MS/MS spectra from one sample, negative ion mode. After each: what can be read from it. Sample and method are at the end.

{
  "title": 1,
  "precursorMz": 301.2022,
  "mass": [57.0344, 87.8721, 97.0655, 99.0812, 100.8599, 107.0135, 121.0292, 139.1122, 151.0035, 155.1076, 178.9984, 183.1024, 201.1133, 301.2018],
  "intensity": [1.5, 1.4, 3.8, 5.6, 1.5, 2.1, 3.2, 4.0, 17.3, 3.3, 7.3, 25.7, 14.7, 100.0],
  "ion": ["C3H5O-", "", "C6H9O-", "C6H11O-", "", "", "C7H5O2-", "C9H15O-", "", "C9H15O2-", "", "C10H15O3-", "C10H17O4-", "C16H29O5- precursor"]
}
A weak lead: FA 16:1;O3, C16H30O5, [M-H]-. It comes off at 9.7 min. Energy setting: 30.

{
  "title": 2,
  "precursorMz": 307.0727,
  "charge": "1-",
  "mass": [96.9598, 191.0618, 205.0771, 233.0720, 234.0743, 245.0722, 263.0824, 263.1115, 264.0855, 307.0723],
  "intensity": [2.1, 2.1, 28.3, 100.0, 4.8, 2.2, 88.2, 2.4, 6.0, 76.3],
  "ion": ["", "", "C14H9N2-", "C15H9N2O- (loss of C2H2O3)", "", "", "C16H11N2O2- (loss of CO2)", "", "", "C17H11N2O4- precursor"]
}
[M-H]- of C17H12N2O4, probably Flazin, O=C(O)c1cc2c([nH]c3ccccc32)c(-c2ccc(CO)o2)n1. It comes off at 9.8 min. Energy setting: 30.
Candidates for C17H12N2O4 [M-H]-, with the chance of each: Flazin, O=C(O)c1cc2c([nH]c3ccccc32)c(-c2ccc(CO)o2)n1, p=0.74; none of these, p=0.26

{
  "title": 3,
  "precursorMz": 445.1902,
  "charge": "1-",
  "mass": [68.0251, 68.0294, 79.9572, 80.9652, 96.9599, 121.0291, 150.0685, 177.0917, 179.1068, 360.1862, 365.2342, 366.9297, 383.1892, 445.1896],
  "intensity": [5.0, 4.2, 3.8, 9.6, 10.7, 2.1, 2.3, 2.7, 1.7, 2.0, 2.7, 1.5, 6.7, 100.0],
  "ion": ["", "", "", "HO3S-", "HO4S-", "C7H5O2-", "C9H10O2-•", "C11H13O2-", "C11H15O2-", "", "C21H33O5- (loss of SO3)", "", "C20H31O5S- (loss of CH2O3)", "C21H33O8S- precursor"]
}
Likely formula C21H34O8S ([M-H]-, ion C21H33O8S-). A better scan would help confirm this. It comes off at 9.8 min. Energy setting: 30.

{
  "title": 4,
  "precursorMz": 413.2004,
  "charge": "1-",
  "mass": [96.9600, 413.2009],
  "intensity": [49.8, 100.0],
  "ion": ["HO4S-", "C21H33O6S- precursor"]
}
Tentative composition C21H33O6S-. It comes off at 9.9 min. Energy setting: 30.
Candidates for C21H34O6S [M-H]-, with the chance of each: CC(=O)C1CCC2C3CCC4CC(O)(OS(=O)(=O)O)CCC4(C)C3CCC12C, p=0.17; 5.alpha.-Pregnan-3.alpha.,17-diol-20-one 3-sulfate, CC(=O)C1(O)CCC2C3CCC4CC(OS(=O)(=O)O)CCC4(C)C3CCC21C, p=0.07; CC(O)C1(O)CCC2C3CC=C4CC(OS(=O)(=O)O)CCC4(C)C3CCC21C, p=0.06; CC1C(OS(=O)(=O)O)CCC2(C)C1CCCC1(C)C(C3CCC(=O)O3)CCC12, p=0.06; CC(=O)C1C(O)CC2C3CCC4CC(OS(=O)(=O)O)CCC4(C)C3CCC21C (in silico), p=0.03; none of these, p=0.61

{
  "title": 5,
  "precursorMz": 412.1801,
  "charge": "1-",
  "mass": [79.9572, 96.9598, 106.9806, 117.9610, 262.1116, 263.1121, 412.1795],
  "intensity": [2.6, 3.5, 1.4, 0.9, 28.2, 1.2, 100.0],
  "ion": ["", "HO4S-", "C2H3O3S-", "", "C11H20NO4S-", "", "C20H30NO6S- precursor"]
}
Tentative composition C20H30NO6S-. It comes off at 9.9 min. Energy setting: 30.
Candidates for C20H31NO6S [M-H]-, with the chance of each: Cc1c(O)cc2c(c1C)OC(C)(CCCC(C)C(=O)NCCS(=O)(=O)O)CC2 (in silico), p=0.15; none of these, p=0.85

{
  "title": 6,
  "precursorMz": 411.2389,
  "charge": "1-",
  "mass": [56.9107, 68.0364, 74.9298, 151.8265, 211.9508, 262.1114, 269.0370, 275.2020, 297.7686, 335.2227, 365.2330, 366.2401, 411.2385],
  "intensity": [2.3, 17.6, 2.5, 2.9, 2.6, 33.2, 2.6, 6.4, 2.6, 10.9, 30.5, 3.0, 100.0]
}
Composition C22H35O7-; not identified further. A better scan would help confirm this. It comes off at 10.0 min. Energy setting: 30.

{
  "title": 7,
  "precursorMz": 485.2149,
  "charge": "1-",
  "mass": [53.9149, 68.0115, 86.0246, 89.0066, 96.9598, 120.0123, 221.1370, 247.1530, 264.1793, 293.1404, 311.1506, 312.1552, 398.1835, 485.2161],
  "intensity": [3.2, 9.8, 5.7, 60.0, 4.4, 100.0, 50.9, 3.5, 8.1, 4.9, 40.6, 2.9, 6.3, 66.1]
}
Formula candidates: C23H37N2O5S2- (score 0.26, explains 87%). It comes off at 10.0 min. Energy setting: 30.

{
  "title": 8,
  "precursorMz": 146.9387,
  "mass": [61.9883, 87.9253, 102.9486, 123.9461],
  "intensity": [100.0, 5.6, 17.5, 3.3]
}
Reads as inorganic or metal-containing ion. A better scan would help confirm this. The spectrum may be mixed. It comes off at 10.0 min. Energy setting: 30.

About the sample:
Acquired on: Thermo Scientific Q Exactive Plus
